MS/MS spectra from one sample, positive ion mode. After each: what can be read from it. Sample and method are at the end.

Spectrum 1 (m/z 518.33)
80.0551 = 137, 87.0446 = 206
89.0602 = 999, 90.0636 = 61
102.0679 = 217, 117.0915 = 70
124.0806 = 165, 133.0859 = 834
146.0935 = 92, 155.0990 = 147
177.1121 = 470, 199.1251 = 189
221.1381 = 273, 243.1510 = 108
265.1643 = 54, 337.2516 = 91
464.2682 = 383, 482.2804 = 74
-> Small ions: 133.0859 C6H13O3+, 117.0915 C6H13O2+, 89.0602 C4H9O2+, 87.0446 C4H7O2+. Commonly read as 133.0859 (polyethylene glycol unit), 89.0602 (polyethylene glycol unit), though other structures fit. tR 268 s.

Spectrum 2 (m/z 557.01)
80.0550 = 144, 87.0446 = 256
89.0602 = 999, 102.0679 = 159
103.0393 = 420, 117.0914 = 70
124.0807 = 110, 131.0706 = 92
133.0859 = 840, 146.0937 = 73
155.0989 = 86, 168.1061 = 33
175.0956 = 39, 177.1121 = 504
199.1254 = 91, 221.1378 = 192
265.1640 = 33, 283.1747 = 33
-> Small ions: 133.0859 C6H13O3+, 131.0706 C6H11O3+, 117.0914 C6H13O2+, 103.0393 C4H7O3+, 89.0602 C4H9O2+, 87.0446 C4H7O2+. Commonly read as 133.0859 (polyethylene glycol unit), 89.0602 (polyethylene glycol unit), though other structures fit. tR 260 s.

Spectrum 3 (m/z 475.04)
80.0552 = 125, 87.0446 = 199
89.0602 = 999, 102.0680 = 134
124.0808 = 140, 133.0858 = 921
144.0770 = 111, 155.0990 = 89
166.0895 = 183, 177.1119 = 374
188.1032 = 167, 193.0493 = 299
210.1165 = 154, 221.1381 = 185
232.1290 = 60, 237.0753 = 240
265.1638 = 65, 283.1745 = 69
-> Small ions: 144.0770 C5H10N3O2+, 133.0858 C6H13O3+, 89.0602 C4H9O2+, 87.0446 C4H7O2+. Commonly read as 133.0858 (polyethylene glycol unit), 89.0602 (polyethylene glycol unit), though other structures fit. tR 265 s.

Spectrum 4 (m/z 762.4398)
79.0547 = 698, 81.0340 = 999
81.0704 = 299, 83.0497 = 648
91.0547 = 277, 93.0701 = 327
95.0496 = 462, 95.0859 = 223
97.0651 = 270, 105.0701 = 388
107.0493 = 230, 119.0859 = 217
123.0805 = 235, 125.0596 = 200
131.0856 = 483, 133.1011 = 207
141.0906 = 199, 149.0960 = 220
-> Small ions: 149.0960 C10H13O+, 133.1011 C10H13+, 131.0856 C10H11+, 125.0596 C7H9O2+, 123.0805 C8H11O+, 119.0859 C9H11+, 107.0493 C7H7O+, 105.0701 C8H9+, 97.0651 C6H9O+, 95.0859 C7H11+, 95.0496 C6H7O+, 93.0701 C7H9+, 91.0547 C7H7+, 83.0497 C5H7O+, 81.0704 C6H9+, 81.0340 C5H5O+, 79.0547 C6H7+. Commonly read as 91.0547 (benzyl or tropylium), though other structures fit. tR 254 s.

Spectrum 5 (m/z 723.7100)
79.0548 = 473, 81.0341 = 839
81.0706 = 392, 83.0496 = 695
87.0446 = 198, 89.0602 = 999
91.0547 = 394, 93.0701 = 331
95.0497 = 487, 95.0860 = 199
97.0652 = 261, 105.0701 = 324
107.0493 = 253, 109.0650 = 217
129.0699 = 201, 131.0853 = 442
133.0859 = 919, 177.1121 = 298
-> Small ions: 133.0859 C6H13O3+, 131.0853 C10H11+, 129.0699 C10H9+, 109.0650 C7H9O+, 107.0493 C7H7O+, 105.0701 C8H9+, 97.0652 C6H9O+, 95.0860 C7H11+, 95.0497 C6H7O+, 93.0701 C7H9+, 91.0547 C7H7+, 89.0602 C4H9O2+, 87.0446 C4H7O2+, 83.0496 C5H7O+, 81.0706 C6H9+, 81.0341 C5H5O+, 79.0548 C6H7+. Commonly read as 133.0859 (polyethylene glycol unit), 91.0547 (benzyl or tropylium), 89.0602 (polyethylene glycol unit), though other structures fit. tR 265 s.

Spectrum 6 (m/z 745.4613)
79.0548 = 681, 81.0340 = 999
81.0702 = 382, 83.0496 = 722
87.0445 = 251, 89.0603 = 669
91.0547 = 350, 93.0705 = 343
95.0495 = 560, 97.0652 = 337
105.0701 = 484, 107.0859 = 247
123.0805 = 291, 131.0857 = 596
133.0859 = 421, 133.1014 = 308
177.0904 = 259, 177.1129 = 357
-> Small ions: 133.1014 C10H13+, 133.0859 C6H13O3+, 131.0857 C10H11+, 123.0805 C8H11O+, 107.0859 C8H11+, 105.0701 C8H9+, 97.0652 C6H9O+, 95.0495 C6H7O+, 93.0705 C7H9+, 91.0547 C7H7+, 89.0603 C4H9O2+, 87.0445 C4H7O2+, 83.0496 C5H7O+, 81.0702 C6H9+, 81.0340 C5H5O+, 79.0548 C6H7+. Commonly read as 133.0859 (polyethylene glycol unit), 91.0547 (benzyl or tropylium), 89.0603 (polyethylene glycol unit), though other structures fit. tR 265 s.

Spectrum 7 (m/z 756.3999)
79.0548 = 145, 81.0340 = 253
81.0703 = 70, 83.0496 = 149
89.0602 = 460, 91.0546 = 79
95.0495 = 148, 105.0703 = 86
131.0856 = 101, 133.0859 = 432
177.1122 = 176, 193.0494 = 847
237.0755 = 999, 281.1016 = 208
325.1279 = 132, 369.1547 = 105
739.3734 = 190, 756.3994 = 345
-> Small ions: 133.0859 C6H13O3+, 131.0856 C10H11+, 105.0703 C8H9+, 95.0495 C6H7O+, 91.0546 C7H7+, 89.0602 C4H9O2+, 83.0496 C5H7O+, 81.0703 C6H9+, 81.0340 C5H5O+, 79.0548 C6H7+. Commonly read as 133.0859 (polyethylene glycol unit), 89.0602 (polyethylene glycol unit), though other structures fit. tR 258 s.

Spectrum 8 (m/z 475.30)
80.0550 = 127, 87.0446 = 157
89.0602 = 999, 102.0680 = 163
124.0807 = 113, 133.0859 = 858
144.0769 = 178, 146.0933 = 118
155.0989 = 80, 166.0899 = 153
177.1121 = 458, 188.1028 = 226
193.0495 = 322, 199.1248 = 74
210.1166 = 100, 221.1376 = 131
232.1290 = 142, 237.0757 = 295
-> Small ions: 144.0769 C5H10N3O2+, 133.0859 C6H13O3+, 89.0602 C4H9O2+, 87.0446 C4H7O2+. Commonly read as 133.0859 (polyethylene glycol unit), 89.0602 (polyethylene glycol unit), though other structures fit. tR 264 s.

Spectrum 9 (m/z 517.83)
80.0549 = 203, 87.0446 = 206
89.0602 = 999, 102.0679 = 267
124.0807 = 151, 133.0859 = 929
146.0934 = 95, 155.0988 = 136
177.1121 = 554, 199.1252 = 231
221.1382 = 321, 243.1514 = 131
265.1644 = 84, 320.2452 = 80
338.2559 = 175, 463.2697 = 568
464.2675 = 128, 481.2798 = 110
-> Small ions: 133.0859 C6H13O3+, 89.0602 C4H9O2+, 87.0446 C4H7O2+. Commonly read as 133.0859 (polyethylene glycol unit), 89.0602 (polyethylene glycol unit), though other structures fit. tR 267 s.

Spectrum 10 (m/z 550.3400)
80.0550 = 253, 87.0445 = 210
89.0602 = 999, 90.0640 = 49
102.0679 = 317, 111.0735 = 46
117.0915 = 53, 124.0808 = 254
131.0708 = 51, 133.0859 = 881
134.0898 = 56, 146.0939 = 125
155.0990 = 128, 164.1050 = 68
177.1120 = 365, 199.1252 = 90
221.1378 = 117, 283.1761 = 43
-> Small ions: 133.0859 C6H13O3+, 131.0708 C6H11O3+, 117.0915 C6H13O2+, 89.0602 C4H9O2+, 87.0445 C4H7O2+. Commonly read as 133.0859 (polyethylene glycol unit), 89.0602 (polyethylene glycol unit), though other structures fit. tR 260 s.

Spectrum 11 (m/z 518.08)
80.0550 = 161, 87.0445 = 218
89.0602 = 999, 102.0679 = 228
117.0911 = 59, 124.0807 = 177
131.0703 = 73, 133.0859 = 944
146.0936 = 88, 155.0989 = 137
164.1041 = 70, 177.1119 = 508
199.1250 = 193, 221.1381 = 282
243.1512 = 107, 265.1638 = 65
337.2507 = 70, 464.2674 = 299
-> Small ions: 133.0859 C6H13O3+, 131.0703 C6H11O3+, 117.0911 C6H13O2+, 89.0602 C4H9O2+, 87.0445 C4H7O2+. Commonly read as 133.0859 (polyethylene glycol unit), 89.0602 (polyethylene glycol unit), though other structures fit. tR 267 s.

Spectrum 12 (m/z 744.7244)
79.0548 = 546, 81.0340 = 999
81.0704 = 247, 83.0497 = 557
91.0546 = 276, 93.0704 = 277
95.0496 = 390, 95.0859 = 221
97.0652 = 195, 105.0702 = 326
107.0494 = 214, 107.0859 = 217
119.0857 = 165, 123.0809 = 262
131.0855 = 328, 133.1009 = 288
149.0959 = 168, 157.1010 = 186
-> Small ions: 157.1010 C12H13+, 133.1009 C10H13+, 131.0855 C10H11+, 123.0809 C8H11O+, 119.0857 C9H11+, 107.0859 C8H11+, 107.0494 C7H7O+, 105.0702 C8H9+, 97.0652 C6H9O+, 95.0859 C7H11+, 95.0496 C6H7O+, 93.0704 C7H9+, 91.0546 C7H7+, 83.0497 C5H7O+, 81.0704 C6H9+, 81.0340 C5H5O+, 79.0548 C6H7+. Commonly read as 91.0546 (benzyl or tropylium), though other structures fit. tR 258 s.

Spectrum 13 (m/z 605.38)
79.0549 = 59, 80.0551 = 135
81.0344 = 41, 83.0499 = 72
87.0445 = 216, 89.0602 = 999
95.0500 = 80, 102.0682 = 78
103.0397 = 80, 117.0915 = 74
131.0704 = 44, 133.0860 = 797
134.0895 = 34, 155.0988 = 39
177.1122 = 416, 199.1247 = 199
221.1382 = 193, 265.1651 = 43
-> Small ions: 133.0860 C6H13O3+, 117.0915 C6H13O2+, 103.0397 C4H7O3+, 89.0602 C4H9O2+, 87.0445 C4H7O2+, 83.0499 C5H7O+, 79.0549 C6H7+. Commonly read as 133.0860 (polyethylene glycol unit), 89.0602 (polyethylene glycol unit), though other structures fit. tR 264 s.

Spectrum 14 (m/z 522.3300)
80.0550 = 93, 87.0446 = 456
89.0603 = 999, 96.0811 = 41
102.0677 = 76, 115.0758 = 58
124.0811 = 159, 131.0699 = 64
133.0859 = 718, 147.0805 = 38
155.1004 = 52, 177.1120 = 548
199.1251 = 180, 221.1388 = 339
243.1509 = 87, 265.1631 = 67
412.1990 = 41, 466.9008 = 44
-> Small ions: 133.0859 C6H13O3+, 115.0758 C6H11O2+, 89.0603 C4H9O2+, 87.0446 C4H7O2+. Commonly read as 133.0859 (polyethylene glycol unit), 89.0603 (polyethylene glycol unit), though other structures fit. tR 265 s.

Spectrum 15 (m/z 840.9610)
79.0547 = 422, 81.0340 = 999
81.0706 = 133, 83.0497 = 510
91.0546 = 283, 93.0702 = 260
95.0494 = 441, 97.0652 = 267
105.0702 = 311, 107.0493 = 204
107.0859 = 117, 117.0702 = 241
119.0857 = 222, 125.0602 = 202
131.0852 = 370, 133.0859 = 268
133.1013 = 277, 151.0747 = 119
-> Small ions: 133.1013 C10H13+, 133.0859 C6H13O3+, 131.0852 C10H11+, 125.0602 C7H9O2+, 119.0857 C9H11+, 117.0702 C9H9+, 107.0859 C8H11+, 107.0493 C7H7O+, 105.0702 C8H9+, 97.0652 C6H9O+, 95.0494 C6H7O+, 93.0702 C7H9+, 91.0546 C7H7+, 83.0497 C5H7O+, 81.0706 C6H9+, 81.0340 C5H5O+, 79.0547 C6H7+. Commonly read as 133.0859 (polyethylene glycol unit), 91.0546 (benzyl or tropylium), though other structures fit. tR 266 s.

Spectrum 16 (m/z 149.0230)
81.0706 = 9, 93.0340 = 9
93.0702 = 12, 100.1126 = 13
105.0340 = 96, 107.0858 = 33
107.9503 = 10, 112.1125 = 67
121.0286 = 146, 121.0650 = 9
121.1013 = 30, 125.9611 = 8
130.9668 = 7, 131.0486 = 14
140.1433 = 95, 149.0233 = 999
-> Small ions: 93.0340 C6H5O+. tR 269 s.

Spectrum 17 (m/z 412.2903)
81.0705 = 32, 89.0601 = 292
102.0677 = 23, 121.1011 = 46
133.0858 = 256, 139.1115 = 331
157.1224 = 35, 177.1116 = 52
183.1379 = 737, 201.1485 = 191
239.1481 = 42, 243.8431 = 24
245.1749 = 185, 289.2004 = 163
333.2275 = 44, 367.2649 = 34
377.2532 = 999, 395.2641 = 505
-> Small ions: 133.0858 C6H13O3+, 89.0601 C4H9O2+. Commonly read as 133.0858 (polyethylene glycol unit), 89.0601 (polyethylene glycol unit), though other structures fit. tR 266 s.

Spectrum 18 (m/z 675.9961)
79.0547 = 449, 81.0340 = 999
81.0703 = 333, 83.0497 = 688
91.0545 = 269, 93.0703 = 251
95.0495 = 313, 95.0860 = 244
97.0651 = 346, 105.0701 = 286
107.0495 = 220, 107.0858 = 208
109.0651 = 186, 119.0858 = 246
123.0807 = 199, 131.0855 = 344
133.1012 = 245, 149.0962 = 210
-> Small ions: 149.0962 C10H13O+, 133.1012 C10H13+, 131.0855 C10H11+, 123.0807 C8H11O+, 119.0858 C9H11+, 109.0651 C7H9O+, 107.0858 C8H11+, 107.0495 C7H7O+, 105.0701 C8H9+, 97.0651 C6H9O+, 95.0860 C7H11+, 95.0495 C6H7O+, 93.0703 C7H9+, 91.0545 C7H7+, 83.0497 C5H7O+, 81.0703 C6H9+, 81.0340 C5H5O+, 79.0547 C6H7+. Commonly read as 91.0545 (benzyl or tropylium), though other structures fit. tR 257 s.

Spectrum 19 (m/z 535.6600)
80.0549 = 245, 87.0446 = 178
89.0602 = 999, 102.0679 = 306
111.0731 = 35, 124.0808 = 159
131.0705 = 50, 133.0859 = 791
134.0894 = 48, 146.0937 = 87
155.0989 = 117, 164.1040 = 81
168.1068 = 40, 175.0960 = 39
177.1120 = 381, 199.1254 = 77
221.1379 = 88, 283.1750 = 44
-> Small ions: 133.0859 C6H13O3+, 89.0602 C4H9O2+, 87.0446 C4H7O2+. Commonly read as 133.0859 (polyethylene glycol unit), 89.0602 (polyethylene glycol unit), though other structures fit. tR 259 s.

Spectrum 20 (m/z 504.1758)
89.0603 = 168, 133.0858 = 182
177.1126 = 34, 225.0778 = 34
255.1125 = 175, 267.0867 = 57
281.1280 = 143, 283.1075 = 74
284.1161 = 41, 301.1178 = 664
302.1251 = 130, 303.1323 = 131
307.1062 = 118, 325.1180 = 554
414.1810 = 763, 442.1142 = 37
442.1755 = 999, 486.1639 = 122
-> Small ions: 133.0858 C6H13O3+, 89.0603 C4H9O2+. Commonly read as 133.0858 (polyethylene glycol unit), 89.0603 (polyethylene glycol unit), though other structures fit. tR 261 s.

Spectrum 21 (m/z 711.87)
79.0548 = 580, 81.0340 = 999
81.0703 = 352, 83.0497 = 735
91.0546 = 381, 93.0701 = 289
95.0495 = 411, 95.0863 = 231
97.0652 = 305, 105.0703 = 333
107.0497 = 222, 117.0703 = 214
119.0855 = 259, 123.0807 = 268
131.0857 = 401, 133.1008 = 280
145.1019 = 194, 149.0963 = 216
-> Small ions: 149.0963 C10H13O+, 145.1019 C11H13+, 133.1008 C10H13+, 131.0857 C10H11+, 123.0807 C8H11O+, 119.0855 C9H11+, 117.0703 C9H9+, 107.0497 C7H7O+, 105.0703 C8H9+, 97.0652 C6H9O+, 95.0863 C7H11+, 95.0495 C6H7O+, 93.0701 C7H9+, 91.0546 C7H7+, 83.0497 C5H7O+, 81.0703 C6H9+, 81.0340 C5H5O+, 79.0548 C6H7+. Commonly read as 91.0546 (benzyl or tropylium), though other structures fit. tR 261 s.

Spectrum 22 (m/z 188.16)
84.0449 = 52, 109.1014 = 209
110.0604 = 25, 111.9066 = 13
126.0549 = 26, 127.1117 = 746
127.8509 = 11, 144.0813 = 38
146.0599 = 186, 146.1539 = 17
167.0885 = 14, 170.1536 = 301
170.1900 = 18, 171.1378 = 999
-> Unassigned. tR 260 s.

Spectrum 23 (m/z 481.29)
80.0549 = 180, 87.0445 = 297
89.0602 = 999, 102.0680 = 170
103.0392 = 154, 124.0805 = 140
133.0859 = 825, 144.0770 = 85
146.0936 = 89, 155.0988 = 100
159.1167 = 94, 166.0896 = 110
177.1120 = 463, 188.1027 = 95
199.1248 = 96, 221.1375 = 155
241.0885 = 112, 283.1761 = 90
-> Small ions: 159.1167 C12H15+, 144.0770 C5H10N3O2+, 133.0859 C6H13O3+, 103.0392 C4H7O3+, 89.0602 C4H9O2+, 87.0445 C4H7O2+. Commonly read as 133.0859 (polyethylene glycol unit), 89.0602 (polyethylene glycol unit), though other structures fit. tR 253 s.

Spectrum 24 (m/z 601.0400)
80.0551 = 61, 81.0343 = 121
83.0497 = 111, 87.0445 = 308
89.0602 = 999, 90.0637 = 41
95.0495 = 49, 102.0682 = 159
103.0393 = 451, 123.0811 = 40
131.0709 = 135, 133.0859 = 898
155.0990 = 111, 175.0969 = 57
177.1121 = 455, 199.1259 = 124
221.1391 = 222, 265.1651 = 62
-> Small ions: 133.0859 C6H13O3+, 131.0709 C6H11O3+, 103.0393 C4H7O3+, 89.0602 C4H9O2+, 87.0445 C4H7O2+, 83.0497 C5H7O+. Commonly read as 133.0859 (polyethylene glycol unit), 89.0602 (polyethylene glycol unit), though other structures fit. tR 264 s.

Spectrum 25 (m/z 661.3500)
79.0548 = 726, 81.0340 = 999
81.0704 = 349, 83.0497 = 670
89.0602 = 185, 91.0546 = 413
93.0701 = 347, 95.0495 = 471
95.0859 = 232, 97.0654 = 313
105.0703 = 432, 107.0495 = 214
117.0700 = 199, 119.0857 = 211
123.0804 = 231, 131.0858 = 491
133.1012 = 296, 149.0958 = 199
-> Small ions: 133.1012 C10H13+, 131.0858 C10H11+, 123.0804 C8H11O+, 119.0857 C9H11+, 117.0700 C9H9+, 107.0495 C7H7O+, 105.0703 C8H9+, 97.0654 C6H9O+, 95.0859 C7H11+, 95.0495 C6H7O+, 93.0701 C7H9+, 91.0546 C7H7+, 89.0602 C4H9O2+, 83.0497 C5H7O+, 81.0704 C6H9+, 81.0340 C5H5O+, 79.0548 C6H7+. Commonly read as 91.0546 (benzyl or tropylium), 89.0602 (polyethylene glycol unit), though other structures fit. tR 253 s.

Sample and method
Source: Homo sapiens
Mass spectrometer: Q Exactive
Material: feces
Method: Q Exactive
Title: AMG SeedGrant
